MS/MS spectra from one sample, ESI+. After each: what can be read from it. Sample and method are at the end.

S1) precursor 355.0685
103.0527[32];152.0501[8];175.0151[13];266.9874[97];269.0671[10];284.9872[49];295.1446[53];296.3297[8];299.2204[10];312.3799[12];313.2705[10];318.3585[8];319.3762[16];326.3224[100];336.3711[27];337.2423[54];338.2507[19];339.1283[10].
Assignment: Reads as siloxane background ion. This scan alone may not settle the call. Confidence 0.93. Retention time: 24.8 min.

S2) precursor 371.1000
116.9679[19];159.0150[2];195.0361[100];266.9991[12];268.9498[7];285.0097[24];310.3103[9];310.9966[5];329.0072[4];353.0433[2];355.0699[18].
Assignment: Reads as siloxane background ion. Confidence 0.95. Retention time: 24.9 min.

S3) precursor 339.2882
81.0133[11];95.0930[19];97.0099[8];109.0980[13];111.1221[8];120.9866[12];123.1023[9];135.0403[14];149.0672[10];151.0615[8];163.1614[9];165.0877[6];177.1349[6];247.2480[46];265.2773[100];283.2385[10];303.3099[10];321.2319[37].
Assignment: Ion formula C21H39O3+; adduct and structure open. This scan alone may not settle the call. Some main peaks are unassigned, so the spectrum may be mixed. Retention time: 25.0 min.

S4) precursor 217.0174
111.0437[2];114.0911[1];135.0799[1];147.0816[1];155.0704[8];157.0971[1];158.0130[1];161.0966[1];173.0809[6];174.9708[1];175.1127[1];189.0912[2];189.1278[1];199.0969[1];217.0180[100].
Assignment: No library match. Formula: undetermined. Precursor loses C3H6 to 174.9708. Retention time: 25.0 min.

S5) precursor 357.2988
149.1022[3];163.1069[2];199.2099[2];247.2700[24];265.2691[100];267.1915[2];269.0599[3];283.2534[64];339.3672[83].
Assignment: Tentative composition C21H41O4+. Another ion of the same compound would help confirm this. Some main peaks are unassigned, so the spectrum may be mixed. Retention time: 25.1 min.

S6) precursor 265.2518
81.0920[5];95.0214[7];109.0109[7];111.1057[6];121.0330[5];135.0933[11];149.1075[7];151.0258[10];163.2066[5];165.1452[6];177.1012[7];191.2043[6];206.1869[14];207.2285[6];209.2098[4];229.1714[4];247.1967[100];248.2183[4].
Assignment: Ion formula C18H33O+; adduct and structure open. This scan alone may not settle the call. Some main peaks are unassigned, so the spectrum may be mixed. Retention time: 25.1 min.

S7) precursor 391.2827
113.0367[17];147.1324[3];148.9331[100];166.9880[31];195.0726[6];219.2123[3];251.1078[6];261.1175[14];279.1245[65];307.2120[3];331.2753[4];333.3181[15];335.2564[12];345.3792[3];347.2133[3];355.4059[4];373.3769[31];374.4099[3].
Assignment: Tentative composition C24H39O4+. Some main peaks are unassigned, so the spectrum may be mixed. Retention time: 25.2 min.

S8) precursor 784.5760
171.1381[95] [C10H19O2+];184.0734[11] [C9H12O4+•];199.1694[4] [C12H23O2+];227.2007[100] [C14H27O2+].
Assignment: Likely CCCCCCCCCCCC(=O)OCCOCCOCCOCCOCCOCCOCCOCCOCCOCCOC(=O)CCCCCCC or a close isomer (C40H78O13, [M+NH4]+). Class: Glycerolipids. Confidence 0.72. Retention time: 25.3 min.
Candidates for C40H78O13 [M+NH4]+, with the chance of each: CCCCCCCCCCCC(=O)OCCOCCOCCOCCOCCOCCOCCOCCOCCOCCOC(=O)CCCCCCC (72%); CCCCCCCCCCCC(=O)OCCOCCOCCOCCOCCOCCOCCOCCOCCOCCOC(=O)C(CC)CCCC (5%); not listed (23%)

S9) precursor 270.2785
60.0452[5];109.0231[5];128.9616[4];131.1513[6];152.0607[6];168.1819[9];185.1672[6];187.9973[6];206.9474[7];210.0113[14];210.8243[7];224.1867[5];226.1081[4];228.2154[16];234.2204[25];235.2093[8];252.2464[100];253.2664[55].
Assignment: Tentative composition C17H36NO+. This scan alone may not settle the call. Some main peaks are unassigned, so the spectrum may be mixed. Retention time: 25.5 min.

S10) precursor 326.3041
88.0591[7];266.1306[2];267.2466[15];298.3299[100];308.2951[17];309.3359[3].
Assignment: Ion formula C20H40NO2+; adduct and structure open. Some main peaks are unassigned, so the spectrum may be mixed. Retention time: 25.6 min.

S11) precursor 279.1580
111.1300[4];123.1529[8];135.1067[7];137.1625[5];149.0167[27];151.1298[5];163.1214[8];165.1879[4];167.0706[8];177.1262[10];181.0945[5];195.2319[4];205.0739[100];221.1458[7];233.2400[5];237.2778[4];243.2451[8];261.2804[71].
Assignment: Ion formula C16H23O4+; adduct and structure open. This scan alone may not settle the call. Some main peaks are unassigned, so the spectrum may be mixed. Retention time: 25.7 min.

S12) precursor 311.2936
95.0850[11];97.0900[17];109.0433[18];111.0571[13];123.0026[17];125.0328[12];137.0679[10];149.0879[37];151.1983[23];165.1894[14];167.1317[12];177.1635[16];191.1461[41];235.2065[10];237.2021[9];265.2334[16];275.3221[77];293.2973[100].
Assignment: Tentative composition C20H39O2+. Some main peaks are unassigned, so the spectrum may be mixed. Retention time: 25.7 min.

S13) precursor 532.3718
104.1068[31] [C5H14NO+];122.0712[7];411.3116[2];473.2997[100] [C23H47NaO6P+ (C3H9N lost)];532.3734[24] [C26H56NNaO6P+ precursor].
Assignment: Ion C26H56NNaO6P+, likely [M+Na]+ of C26H56NO6P; structure open. Class: Glycerophospholipids. Confidence 0.81. Retention time: 25.7 min.

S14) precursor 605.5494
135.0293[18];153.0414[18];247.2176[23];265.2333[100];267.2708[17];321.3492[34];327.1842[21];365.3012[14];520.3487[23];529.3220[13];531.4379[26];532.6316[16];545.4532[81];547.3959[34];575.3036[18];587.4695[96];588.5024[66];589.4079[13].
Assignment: Tentative composition C39H73O4+. This scan alone may not settle the call. Some main peaks are unassigned, so the spectrum may be mixed. Retention time: 25.7 min.

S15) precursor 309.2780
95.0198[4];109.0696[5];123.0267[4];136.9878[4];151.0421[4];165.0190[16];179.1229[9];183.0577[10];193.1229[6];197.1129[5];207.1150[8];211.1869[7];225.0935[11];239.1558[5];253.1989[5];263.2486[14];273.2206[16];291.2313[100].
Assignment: Ion formula C20H37O2+; adduct and structure open. This scan alone may not settle the call. Some main peaks are unassigned, so the spectrum may be mixed. Retention time: 25.9 min.

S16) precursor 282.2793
95.0853[5] [C7H11+];97.1010[6] [C7H13+];100.0755[3] [C5H10NO+];109.1011[4] [C8H13+];111.0804[2] [C7H11O+];111.1166[5] [C8H15+];114.0912[5] [C6H12NO+];121.1012[3] [C9H13+];123.1168[2] [C9H15+];128.1070[4] [C7H14NO+];135.1169[6] [C10H15+];142.1227[3] [C8H16NO+];149.1326[5] [C11H17+];163.1483[4];170.1541[2] [C10H20NO+];247.2421[16] [C18H31+ (H2O + NH3 lost)];265.2527[16] [C18H33O+ (NH3 lost)];282.2791[100] [C18H36NO+ precursor].
Assignment: A weak lead: FA 18:1 amide, C18H35NO, [M+H]+. Confidence 0.61. Retention time: 25.9 min.

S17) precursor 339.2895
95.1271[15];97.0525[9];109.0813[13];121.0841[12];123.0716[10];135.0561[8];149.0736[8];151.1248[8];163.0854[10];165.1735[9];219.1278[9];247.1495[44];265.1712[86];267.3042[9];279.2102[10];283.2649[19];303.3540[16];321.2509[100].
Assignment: Ion formula C21H39O3+; adduct and structure open. This scan alone may not settle the call. Some main peaks are unassigned, so the spectrum may be mixed. Retention time: 26.0 min.

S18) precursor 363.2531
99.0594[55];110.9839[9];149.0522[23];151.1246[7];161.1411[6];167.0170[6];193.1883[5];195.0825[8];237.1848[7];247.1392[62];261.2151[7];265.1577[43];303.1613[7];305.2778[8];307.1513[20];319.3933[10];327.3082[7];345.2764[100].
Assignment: Tentative composition C22H35O4+. This scan alone may not settle the call. Some main peaks are unassigned, so the spectrum may be mixed. Retention time: 26.0 min.

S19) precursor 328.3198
226.8853[1];254.2481[2] [C16H32NO+ (C4H10O lost)];267.2690[3] [C18H35O+ (C2H7NO lost)];268.2997[2] [C18H38N+ (C2H4O2 lost)];286.3103[6] [C18H40NO+ (C2H2O lost)];300.3287[1];310.3102[43] [C20H40NO+ (H2O lost)];328.3211[100] [C20H42NO2+ precursor].
Assignment: [M+H]+ of C20H41NO2; a weak lead is NAE 18:0, CCCCCCCCCCCCCCCCCC(=O)NCCO or something close to it. Confidence 0.55. Retention time: 26.1 min.
Candidates for C20H41NO2 [M+H]+, with the chance of each: NAE 18:0, CCCCCCCCCCCCCCCCCC(=O)NCCO (17%); N-(hydroxymethyl)-N-methyloctadecanamide, CCCCCCCCCCCCCCCCCC(=O)N(C)CO (7%); not listed (76%)

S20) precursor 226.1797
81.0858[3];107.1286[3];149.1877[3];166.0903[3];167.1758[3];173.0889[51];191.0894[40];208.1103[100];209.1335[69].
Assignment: Ion formula C13H24NO2+; adduct and structure open. This scan alone may not settle the call. Some main peaks are unassigned, so the spectrum may be mixed. Retention time: 26.3 min.

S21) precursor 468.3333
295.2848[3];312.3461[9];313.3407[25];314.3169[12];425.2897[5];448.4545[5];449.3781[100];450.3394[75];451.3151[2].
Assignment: Tentative composition C23H49NO6P+. The selected precursor is its M+2 isotope peak. Retention time: 26.3 min.

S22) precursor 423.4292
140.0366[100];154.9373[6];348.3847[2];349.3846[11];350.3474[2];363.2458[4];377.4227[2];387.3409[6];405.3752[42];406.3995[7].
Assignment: Tentative composition C27H55N2O+. This scan alone may not settle the call. Retention time: 26.4 min.

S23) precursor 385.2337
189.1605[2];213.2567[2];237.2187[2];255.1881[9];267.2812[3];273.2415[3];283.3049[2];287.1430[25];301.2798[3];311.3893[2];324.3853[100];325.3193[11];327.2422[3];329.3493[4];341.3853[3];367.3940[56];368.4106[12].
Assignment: Ion formula C22H34NaO4+; adduct and structure open. This scan alone may not settle the call. Some main peaks are unassigned, so the spectrum may be mixed. Retention time: 26.4 min.

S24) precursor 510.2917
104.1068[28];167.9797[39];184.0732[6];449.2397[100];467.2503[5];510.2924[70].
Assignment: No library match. Tentative formulas, best first: C27H41N3NaO5+, score 0.10. By mass alone: 104.1068 C5H14NO+. Commonly read as 104.1068 (choline), though other structures fit. Retention time: 26.5 min.

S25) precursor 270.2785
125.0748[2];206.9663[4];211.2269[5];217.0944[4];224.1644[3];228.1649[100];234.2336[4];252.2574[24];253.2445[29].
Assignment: Tentative composition C17H36NO+. This scan alone may not settle the call. Some main peaks are unassigned, so the spectrum may be mixed. Retention time: 26.6 min.

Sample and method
Organism: Homo sapiens
Mass spectrometer: LTQ Orbitrap Velos
Material: Calu-3 2B4 cells
Time: 0 hours
Treatment: MERS-CoV delta4b mutant infection
Method: lipidomics, positive mode
Project: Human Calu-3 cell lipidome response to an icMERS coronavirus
